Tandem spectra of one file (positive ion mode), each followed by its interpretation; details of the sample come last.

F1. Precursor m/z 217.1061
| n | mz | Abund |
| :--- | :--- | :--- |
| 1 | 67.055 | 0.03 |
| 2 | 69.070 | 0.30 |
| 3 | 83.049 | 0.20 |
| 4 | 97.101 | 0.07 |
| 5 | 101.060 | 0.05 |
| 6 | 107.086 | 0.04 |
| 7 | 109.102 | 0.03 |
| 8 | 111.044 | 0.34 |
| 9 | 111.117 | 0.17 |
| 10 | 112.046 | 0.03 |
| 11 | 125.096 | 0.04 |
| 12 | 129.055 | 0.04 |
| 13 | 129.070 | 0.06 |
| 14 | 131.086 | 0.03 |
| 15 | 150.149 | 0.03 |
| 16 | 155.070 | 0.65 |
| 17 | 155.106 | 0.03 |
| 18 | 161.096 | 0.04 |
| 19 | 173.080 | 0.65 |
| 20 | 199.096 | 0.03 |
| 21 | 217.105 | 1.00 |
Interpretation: Ranked ion formulas (unconfirmed): C10H17O5+ (score 0.83, explains 88%). If right, neutral C10H16O5, [M+H]+. If C10H17O5+: peaks explained: 199.096 C10H15O4+, 173.080 C8H13O4+, 155.106 C9H15O2+, 155.070 C8H11O3+, 129.055 C6H9O3+, 125.096 C8H13O+, 111.117 C8H15+, 111.044 C6H7O2+, 109.102 C8H13+, 107.086 C8H11+, 101.060 C5H9O2+, 97.101 C7H13+, 83.049 C5H7O+, 69.070 C5H9+, 67.055 C5H7+. Elutes at 554 s.

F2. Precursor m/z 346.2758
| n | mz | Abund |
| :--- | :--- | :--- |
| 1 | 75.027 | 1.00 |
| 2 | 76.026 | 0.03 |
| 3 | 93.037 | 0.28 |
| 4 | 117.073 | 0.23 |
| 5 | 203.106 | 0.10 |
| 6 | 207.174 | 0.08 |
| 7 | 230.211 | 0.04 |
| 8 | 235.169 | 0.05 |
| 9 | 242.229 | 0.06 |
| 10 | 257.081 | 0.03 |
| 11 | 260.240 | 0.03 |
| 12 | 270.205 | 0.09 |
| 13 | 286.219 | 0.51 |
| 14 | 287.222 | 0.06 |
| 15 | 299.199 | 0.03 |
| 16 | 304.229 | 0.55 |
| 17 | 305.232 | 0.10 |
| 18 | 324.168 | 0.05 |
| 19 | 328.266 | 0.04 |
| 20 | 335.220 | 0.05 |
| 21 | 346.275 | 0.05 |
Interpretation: Ranked ion formulas (unconfirmed): C19H40NO2S+ (score 0.20, explains 58%). Mass differences fit C3H6 to 304.229. Elutes at 556 s.

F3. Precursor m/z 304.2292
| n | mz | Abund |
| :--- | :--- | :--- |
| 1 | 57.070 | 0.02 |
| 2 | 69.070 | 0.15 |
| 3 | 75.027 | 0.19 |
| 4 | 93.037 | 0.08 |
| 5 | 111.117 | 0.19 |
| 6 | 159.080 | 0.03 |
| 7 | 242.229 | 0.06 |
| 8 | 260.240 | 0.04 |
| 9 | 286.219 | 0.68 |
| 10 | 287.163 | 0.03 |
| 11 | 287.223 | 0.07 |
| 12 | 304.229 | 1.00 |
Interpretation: Ranked ion formulas (unconfirmed): C16H34NO2S+ (score 0.61, explains 74%). If right, neutral C16H33NO2S, [M+H]+. If C16H34NO2S+: assigned ions: 286.219 C16H32NOS+, 260.240 C15H34NS+, 111.117 C8H15+, 93.037 C3H9OS+, 75.027 C3H7S+, 69.070 C5H9+. Mass differences fit H2O to 286.219. Elutes at 556 s.

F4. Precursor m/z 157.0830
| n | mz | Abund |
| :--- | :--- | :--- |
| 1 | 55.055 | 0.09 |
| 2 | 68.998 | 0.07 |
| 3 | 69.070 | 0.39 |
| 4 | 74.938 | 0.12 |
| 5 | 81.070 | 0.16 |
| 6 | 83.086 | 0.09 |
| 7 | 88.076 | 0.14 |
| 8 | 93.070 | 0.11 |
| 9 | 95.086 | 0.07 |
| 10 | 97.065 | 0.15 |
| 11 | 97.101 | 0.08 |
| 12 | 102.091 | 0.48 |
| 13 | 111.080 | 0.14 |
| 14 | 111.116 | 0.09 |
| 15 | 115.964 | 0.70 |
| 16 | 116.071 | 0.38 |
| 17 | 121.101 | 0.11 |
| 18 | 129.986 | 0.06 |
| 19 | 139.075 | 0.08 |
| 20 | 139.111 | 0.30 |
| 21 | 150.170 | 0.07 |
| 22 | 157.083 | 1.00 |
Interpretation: The ion is C6H14NaO3+. Another ion of the same compound would help confirm this. Much of the strong signal is not assigned to this ion. Elutes at 556 s.

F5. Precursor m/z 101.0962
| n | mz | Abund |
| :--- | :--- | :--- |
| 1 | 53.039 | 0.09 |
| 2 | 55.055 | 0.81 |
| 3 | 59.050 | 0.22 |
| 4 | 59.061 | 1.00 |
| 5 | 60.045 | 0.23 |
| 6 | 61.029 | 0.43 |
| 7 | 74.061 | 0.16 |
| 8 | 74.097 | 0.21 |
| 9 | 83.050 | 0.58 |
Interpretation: C6H13O+; most likely C6H12O as [M+H]+. No structure assigned. Much of the strong signal is not assigned to this ion. Elutes at 556 s.

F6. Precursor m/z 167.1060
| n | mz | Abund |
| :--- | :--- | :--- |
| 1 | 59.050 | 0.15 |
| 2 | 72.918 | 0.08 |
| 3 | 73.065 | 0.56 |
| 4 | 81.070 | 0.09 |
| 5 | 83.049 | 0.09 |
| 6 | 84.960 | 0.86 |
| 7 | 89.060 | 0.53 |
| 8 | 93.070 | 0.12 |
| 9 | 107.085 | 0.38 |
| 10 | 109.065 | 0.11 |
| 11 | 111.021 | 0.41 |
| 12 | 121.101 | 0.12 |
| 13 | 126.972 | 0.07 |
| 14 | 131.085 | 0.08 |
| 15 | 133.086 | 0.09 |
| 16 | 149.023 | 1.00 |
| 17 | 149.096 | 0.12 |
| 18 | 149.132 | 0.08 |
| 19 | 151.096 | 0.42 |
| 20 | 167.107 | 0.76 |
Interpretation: Ion formula probably C10H15O2+. Possibly formed in the source. Elutes at 556 s.

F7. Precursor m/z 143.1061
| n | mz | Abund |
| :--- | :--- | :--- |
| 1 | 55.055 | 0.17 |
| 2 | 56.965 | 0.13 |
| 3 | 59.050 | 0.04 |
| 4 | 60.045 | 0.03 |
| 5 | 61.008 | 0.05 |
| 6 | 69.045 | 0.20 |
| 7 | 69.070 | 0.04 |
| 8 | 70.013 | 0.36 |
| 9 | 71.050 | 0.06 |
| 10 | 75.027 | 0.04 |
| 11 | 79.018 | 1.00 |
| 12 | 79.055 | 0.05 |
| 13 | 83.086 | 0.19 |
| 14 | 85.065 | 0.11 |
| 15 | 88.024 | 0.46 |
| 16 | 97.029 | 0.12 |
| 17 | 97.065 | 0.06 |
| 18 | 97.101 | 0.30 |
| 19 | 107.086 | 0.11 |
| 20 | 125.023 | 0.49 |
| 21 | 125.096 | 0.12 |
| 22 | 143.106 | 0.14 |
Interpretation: C8H15O2+; most likely C8H14O2 as [M+H]+. No structure assigned. Much of the strong signal is not assigned to this ion. Elutes at 557 s.

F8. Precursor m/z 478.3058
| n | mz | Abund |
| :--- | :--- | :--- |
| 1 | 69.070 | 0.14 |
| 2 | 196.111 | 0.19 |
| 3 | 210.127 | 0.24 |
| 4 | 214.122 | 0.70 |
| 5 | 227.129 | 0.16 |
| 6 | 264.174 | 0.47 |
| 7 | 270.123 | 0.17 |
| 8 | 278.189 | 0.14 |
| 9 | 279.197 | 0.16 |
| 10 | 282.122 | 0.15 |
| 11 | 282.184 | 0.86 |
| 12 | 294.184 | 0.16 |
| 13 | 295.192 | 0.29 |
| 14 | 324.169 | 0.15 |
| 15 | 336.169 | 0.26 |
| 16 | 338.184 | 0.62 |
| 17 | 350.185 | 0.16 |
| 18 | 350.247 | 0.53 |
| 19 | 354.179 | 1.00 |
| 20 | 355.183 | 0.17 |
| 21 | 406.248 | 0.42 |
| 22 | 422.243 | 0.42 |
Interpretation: The ion is C29H40N3O3+. (p = 0.99). Elutes at 558 s.
Annotated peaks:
  422.243 C25H32N3O3+
  406.248 C25H32N3O2+
  350.247 C24H32NO+
  350.185 C21H24N3O2+
  338.184 C20H24N3O2+
  336.169 C20H22N3O2+
  324.169 C19H22N3O2+
  295.192 C20H25NO+•
  294.184 C20H24NO+
  282.184 C19H24NO+
  282.122 C16H16N3O2+
  279.197 C17H27O3+
  278.189 C20H24N+
  270.123 C15H16N3O2+
  264.174 C19H22N+
  227.129 C15H17NO+•
  214.122 C14H16NO+
  210.127 C15H16N+
  196.111 C14H14N+
  69.070 C5H9+

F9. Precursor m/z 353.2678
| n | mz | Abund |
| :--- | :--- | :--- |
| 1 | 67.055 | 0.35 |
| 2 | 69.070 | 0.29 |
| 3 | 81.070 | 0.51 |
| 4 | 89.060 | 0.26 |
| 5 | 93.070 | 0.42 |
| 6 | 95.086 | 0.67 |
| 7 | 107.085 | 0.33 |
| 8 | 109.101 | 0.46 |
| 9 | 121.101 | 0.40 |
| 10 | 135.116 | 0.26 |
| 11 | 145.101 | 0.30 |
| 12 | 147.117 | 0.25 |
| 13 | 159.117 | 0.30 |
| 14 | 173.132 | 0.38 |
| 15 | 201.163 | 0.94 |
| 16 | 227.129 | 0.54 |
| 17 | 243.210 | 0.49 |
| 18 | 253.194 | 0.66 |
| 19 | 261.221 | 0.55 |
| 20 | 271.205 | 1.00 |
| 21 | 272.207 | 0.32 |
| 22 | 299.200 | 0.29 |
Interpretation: Likely the lipid MG 18:3 (C21H36O4, [M+H]+). (p = 0.76). Elutes at 558 s.
Annotated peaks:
  271.205 C19H27O+
  261.221 C18H29O+
  253.194 C19H25+
  243.210 C18H27+
  173.132 C13H17+
  159.117 C12H15+
  147.117 C11H15+
  145.101 C11H13+
  135.116 C10H15+
  121.101 C9H13+
  109.101 C8H13+
  107.085 C8H11+
  95.086 C7H11+
  93.070 C7H9+
  81.070 C6H9+
  69.070 C5H9+
  67.055 C5H7+

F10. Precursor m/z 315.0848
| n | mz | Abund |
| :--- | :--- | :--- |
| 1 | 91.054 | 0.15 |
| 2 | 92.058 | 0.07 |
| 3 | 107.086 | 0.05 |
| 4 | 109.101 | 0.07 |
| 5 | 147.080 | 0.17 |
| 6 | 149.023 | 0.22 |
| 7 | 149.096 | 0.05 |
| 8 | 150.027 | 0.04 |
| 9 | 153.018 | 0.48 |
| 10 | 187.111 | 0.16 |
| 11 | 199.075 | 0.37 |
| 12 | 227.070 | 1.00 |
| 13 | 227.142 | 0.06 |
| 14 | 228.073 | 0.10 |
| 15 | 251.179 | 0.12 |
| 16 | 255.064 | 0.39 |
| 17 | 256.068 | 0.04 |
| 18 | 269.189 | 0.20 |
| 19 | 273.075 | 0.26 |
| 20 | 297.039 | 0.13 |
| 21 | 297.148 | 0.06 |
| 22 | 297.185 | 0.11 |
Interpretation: [M+H]+ of C17H14O6, probably CC(=O)OC1C(=O)c2c(O)cc(O)cc2OC1c1ccccc1. (p = 0.83). Elutes at 559 s.
Annotated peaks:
  273.075 C15H13O5+
  255.064 C15H11O4+ from *C1C(=O)c2c(O)cc(O)cc2OC1c1ccccc1
  227.070 C14H11O3+
  199.075 C13H11O2+
  153.018 C7H5O4+
  149.023 C8H5O3+
  147.080 C10H11O+
  91.054 C7H7+ benzyl/tropylium
Candidates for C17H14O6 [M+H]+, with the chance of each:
  CC(=O)OC1C(=O)c2c(O)cc(O)cc2OC1c1ccccc1 83%
  other 17%

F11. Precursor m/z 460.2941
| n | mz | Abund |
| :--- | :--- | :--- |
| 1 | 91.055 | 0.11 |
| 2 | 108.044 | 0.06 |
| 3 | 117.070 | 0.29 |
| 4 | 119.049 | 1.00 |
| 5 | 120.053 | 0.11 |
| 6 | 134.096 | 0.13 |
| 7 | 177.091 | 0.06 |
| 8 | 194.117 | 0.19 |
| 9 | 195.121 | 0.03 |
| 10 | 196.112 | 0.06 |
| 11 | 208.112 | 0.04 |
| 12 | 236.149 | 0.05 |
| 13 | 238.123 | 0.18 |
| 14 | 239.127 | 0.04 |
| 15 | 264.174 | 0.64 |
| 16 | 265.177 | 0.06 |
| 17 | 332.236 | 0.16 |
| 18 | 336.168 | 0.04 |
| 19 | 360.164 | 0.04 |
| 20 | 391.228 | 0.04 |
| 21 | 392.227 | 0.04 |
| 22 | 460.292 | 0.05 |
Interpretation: C29H38N3O2+; most likely C29H37N3O2 as [M+H]+. No structure assigned. (p = 0.79). Elutes at 559 s.
Annotated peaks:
  460.292 precursor
  332.236 C24H30N+
  264.174 C19H22N+
  238.123 C16H16NO+
  196.112 C14H14N+
  194.117 C11H16NO2+
  177.091 C11H13O2+
  134.096 C9H12N+
  119.049 C8H7O+
  117.070 C9H9+
  108.044 C6H6NO+
  91.055 C7H7+

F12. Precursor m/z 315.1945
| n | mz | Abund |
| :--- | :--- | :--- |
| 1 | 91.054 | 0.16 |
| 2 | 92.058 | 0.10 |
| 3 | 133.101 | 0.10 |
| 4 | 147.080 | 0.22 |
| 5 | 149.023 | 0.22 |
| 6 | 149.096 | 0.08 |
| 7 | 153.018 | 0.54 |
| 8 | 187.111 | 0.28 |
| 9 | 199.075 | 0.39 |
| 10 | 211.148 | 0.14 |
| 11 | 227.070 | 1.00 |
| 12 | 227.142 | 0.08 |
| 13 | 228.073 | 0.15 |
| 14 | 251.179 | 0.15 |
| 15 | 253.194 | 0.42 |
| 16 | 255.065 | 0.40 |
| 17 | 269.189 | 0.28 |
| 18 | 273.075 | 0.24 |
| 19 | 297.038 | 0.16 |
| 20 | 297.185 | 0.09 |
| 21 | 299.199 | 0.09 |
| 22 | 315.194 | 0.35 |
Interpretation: The ion is C20H27O3+. Elutes at 560 s.

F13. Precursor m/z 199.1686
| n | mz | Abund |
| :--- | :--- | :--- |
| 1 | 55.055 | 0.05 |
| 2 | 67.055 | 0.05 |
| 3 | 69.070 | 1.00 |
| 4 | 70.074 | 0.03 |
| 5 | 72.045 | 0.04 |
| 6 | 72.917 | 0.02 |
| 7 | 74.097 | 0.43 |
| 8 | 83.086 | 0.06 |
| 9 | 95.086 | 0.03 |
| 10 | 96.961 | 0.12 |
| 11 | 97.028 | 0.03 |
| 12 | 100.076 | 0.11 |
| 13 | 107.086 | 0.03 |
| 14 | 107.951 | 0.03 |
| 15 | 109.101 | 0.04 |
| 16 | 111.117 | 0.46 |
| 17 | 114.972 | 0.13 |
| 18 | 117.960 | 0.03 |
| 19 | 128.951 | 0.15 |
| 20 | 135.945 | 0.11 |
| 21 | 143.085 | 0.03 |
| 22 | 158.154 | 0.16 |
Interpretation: C12H23O2+; most likely C12H22O2 as [M+H]+. No structure assigned. (p = 0.88). Elutes at 561 s.
Annotated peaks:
  111.117 C8H15+
  109.101 C8H13+
  83.086 C6H11+
  69.070 C5H9+
  67.055 C5H7+
  55.055 C4H7+

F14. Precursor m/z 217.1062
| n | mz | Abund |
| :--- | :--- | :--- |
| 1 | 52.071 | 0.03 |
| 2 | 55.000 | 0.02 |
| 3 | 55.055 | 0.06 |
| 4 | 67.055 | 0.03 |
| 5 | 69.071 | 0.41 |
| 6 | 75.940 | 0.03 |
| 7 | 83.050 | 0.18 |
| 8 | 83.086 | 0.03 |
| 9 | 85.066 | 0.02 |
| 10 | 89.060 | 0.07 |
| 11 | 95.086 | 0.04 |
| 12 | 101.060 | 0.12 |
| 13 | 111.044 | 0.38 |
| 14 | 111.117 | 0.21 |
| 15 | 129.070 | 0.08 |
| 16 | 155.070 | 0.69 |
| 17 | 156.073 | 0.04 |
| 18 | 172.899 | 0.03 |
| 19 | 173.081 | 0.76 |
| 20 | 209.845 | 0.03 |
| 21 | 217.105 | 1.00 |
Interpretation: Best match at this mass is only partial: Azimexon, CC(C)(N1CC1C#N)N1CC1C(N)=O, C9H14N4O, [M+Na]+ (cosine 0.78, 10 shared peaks). Ranked ion formulas (unconfirmed): C10H17O5+ (score 0.84, explains 78%); C9H14N4NaO+ (score 0.15, explains 49%). If right, neutral C10H16O5, [M+H]+. If C10H17O5+: main product ions: 173.081 C8H13O4+, 155.070 C8H11O3+, 111.117 C8H15+, 111.044 C6H7O2+, 101.060 C5H9O2+, 95.086 C7H11+, 89.060 C4H9O2+, 83.086 C6H11+, 83.050 C5H7O+, 69.071 C5H9+, 67.055 C5H7+, 55.055 C4H7+. Elutes at 565 s.

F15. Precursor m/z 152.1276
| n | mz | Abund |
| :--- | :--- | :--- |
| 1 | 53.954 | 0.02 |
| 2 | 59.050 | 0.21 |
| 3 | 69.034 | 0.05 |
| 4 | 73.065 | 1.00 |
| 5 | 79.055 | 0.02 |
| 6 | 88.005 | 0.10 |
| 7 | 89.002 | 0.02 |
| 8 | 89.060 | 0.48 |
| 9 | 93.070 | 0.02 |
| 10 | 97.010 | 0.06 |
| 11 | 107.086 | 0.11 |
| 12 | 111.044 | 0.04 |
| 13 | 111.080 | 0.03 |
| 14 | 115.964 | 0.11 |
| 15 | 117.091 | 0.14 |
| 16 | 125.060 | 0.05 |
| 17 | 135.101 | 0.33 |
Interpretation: [M+NH4]+ of C6H14O3, probably 2-(2-Ethoxyethoxy)ethanol, CCOCCOCCO. (p = 0.77). Elutes at 565 s.
Annotated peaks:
  135.101 C6H15O3+
  117.091 C6H13O2+
  89.060 C4H9O2+
  73.065 C4H9O+ from *CCOCC
  69.034 C4H5O+
  59.050 C3H7O+
Candidates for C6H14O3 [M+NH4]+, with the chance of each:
  2-(2-Ethoxyethoxy)ethanol, CCOCCOCCO 77%
  other 23%

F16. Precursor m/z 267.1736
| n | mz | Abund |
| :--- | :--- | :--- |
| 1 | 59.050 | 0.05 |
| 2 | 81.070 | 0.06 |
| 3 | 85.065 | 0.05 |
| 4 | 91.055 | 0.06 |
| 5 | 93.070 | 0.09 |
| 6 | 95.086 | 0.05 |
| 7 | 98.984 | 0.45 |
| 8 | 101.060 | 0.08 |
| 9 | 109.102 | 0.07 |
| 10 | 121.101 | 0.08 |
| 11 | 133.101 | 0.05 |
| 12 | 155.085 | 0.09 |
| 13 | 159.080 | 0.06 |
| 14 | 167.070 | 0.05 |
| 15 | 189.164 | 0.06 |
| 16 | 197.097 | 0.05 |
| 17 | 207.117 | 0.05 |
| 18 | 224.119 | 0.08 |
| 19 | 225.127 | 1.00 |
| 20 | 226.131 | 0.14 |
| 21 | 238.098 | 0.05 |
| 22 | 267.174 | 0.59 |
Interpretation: C19H23O+; most likely C19H22O as [M+H]+. No structure assigned. (p = 0.70). Elutes at 566 s.
Annotated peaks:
  267.174 precursor
  225.127 C16H17O+
  207.117 C16H15+
  197.097 C14H13O+
  159.080 C11H11O+
  155.085 C12H11+
  133.101 C10H13+
  121.101 C9H13+
  109.102 C8H13+
  95.086 C7H11+
  93.070 C7H9+
  91.055 C7H7+
  85.065 C5H9O+
  81.070 C6H9+
  59.050 C3H7O+

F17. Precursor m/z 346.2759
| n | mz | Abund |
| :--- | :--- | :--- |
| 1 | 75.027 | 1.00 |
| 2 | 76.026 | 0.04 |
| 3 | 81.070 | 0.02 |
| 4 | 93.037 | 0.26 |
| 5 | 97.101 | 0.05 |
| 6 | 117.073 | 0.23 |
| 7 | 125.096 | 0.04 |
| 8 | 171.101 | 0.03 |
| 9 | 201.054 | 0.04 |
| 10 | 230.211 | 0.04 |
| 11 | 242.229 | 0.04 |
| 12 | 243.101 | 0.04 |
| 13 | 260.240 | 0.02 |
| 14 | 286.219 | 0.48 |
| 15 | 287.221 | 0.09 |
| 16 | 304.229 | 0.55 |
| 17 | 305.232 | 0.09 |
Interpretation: Ranked ion formulas (unconfirmed): C19H40NO2S+ (score 0.14, explains 73%). Mass differences fit C3H6 to 304.229. Elutes at 566 s.

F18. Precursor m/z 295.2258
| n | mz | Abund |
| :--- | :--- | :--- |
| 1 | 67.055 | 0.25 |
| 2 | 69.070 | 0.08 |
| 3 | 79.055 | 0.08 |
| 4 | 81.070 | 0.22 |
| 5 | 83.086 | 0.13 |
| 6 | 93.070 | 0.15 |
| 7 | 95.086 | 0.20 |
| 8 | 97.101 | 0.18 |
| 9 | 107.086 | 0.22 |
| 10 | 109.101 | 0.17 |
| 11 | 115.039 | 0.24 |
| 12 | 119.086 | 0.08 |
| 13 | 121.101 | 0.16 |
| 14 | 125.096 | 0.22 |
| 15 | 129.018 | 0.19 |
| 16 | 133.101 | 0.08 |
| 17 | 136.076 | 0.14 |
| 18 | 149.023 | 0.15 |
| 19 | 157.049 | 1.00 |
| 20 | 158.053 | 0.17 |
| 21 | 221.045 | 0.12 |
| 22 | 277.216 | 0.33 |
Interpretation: Ion formula probably C18H31O3+. (p = 0.80). Elutes at 567 s.
Annotated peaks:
  277.216 C18H29O2+
  133.101 C10H13+
  125.096 C8H13O+
  121.101 C9H13+
  119.086 C9H11+
  115.039 C5H7O3+
  109.101 C8H13+
  107.086 C8H11+
  97.101 C7H13+
  95.086 C7H11+
  93.070 C7H9+
  83.086 C6H11+
  81.070 C6H9+
  79.055 C6H7+
  69.070 C5H9+
  67.055 C5H7+

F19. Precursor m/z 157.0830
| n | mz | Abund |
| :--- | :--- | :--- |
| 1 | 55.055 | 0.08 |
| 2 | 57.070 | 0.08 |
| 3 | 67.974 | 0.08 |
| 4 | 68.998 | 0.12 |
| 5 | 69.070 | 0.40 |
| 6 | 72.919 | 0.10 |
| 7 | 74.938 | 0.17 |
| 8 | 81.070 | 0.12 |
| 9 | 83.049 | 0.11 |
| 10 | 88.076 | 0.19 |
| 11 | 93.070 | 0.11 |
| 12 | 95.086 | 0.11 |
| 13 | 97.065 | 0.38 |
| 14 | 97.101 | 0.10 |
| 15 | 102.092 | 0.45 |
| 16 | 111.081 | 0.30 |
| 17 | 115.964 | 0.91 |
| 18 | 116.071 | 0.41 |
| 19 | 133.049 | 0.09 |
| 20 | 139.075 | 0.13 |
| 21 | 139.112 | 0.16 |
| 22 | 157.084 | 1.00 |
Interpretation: Ion formula probably C6H14NaO3+. Another ion of the same compound would help confirm this. Elutes at 567 s.

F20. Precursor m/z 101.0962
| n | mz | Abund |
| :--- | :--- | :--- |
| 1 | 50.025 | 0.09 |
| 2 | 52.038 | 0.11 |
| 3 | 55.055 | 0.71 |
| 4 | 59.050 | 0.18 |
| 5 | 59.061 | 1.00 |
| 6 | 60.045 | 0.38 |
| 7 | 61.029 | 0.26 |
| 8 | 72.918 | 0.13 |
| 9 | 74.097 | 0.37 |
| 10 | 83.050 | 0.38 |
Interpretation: C6H13O+; most likely C6H12O as [M+H]+. No structure assigned. Much of the strong signal is not assigned to this ion. Elutes at 567 s.

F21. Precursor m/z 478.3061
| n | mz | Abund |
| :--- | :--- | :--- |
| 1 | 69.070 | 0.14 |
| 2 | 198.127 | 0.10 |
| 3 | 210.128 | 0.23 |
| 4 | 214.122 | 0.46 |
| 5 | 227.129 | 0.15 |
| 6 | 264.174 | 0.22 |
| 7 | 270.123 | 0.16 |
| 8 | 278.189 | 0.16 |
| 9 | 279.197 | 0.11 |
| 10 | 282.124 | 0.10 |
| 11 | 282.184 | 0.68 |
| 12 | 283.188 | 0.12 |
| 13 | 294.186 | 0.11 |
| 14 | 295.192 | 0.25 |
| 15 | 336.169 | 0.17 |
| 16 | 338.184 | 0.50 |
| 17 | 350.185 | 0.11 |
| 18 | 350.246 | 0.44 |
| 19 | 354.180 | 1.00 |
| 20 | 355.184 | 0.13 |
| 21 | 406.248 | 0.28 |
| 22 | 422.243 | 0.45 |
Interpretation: [M+H]+ of C29H39N3O3; a weak lead is 29-hydroxyechinulin, C=CC(C)(C)c1[nH]c2c(CC=C(C)CO)cc(CC=C(C)C)cc2c1CC1NC(=O)C(C)NC1=O or something close to it. (p = 0.51). Elutes at 569 s.
Annotated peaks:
  422.243 C25H32N3O3+
  406.248 C25H32N3O2+
  354.180 C20H24N3O3+
  350.246 C24H32NO+
  350.185 C21H24N3O2+
  336.169 C20H22N3O2+
  295.192 C20H25NO+•
  294.186 C20H24NO+
  282.184 C19H24NO+
  282.124 C16H16N3O2+
  279.197 C20H25N+•
  278.189 C20H24N+
  270.123 C15H16N3O2+
  264.174 C19H22N+
  227.129 C15H17NO+•
  214.122 C14H16NO+
  210.128 C15H16N+
  198.127 C14H16N+
  69.070 C5H9+

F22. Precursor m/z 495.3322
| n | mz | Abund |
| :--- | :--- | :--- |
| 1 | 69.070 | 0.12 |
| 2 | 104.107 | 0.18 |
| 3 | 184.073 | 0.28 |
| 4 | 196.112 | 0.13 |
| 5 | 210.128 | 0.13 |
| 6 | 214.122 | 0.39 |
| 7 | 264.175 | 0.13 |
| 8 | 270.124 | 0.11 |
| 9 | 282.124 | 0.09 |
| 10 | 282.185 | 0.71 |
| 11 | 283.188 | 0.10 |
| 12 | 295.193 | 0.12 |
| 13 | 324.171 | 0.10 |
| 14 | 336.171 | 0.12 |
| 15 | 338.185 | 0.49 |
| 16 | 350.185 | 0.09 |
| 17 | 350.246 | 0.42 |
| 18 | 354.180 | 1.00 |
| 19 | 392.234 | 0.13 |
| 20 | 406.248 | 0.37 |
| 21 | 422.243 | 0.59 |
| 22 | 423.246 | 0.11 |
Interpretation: [M+NH4]+ of C29H39N3O3; a weak lead is 29-hydroxyechinulin, C=CC(C)(C)c1[nH]c2c(CC=C(C)CO)cc(CC=C(C)C)cc2c1CC1NC(=O)C(C)NC1=O or something close to it. (p = 0.51). Elutes at 569 s.
Annotated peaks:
  422.243 C25H32N3O3+
  406.248 C25H32N3O2+
  392.234 C24H30N3O2+
  354.180 C20H24N3O3+
  350.185 C21H24N3O2+
  338.185 C20H24N3O2+
  336.171 C20H22N3O2+
  324.171 C19H22N3O2+
  282.185 C19H24NO+
  282.124 C16H16N3O2+
  270.124 C15H16N3O2+
  264.175 C19H22N+
  214.122 C14H16NO+
  210.128 C15H16N+
  196.112 C14H14N+
  104.107 C5H14NO+
  69.070 C5H9+
Candidates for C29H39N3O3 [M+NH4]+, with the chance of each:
  29-hydroxyechinulin, C=CC(C)(C)c1[nH]c2c(CC=C(C)CO)cc(CC=C(C)C)cc2c1CC1NC(=O)C(C)NC1=O 11%
  other 89%

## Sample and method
Listed for the study as a whole: Bacteria, Fungi
MS platform: Q Exactive Plus
Setting: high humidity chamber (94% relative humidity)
Material: building material coupon swab
Title: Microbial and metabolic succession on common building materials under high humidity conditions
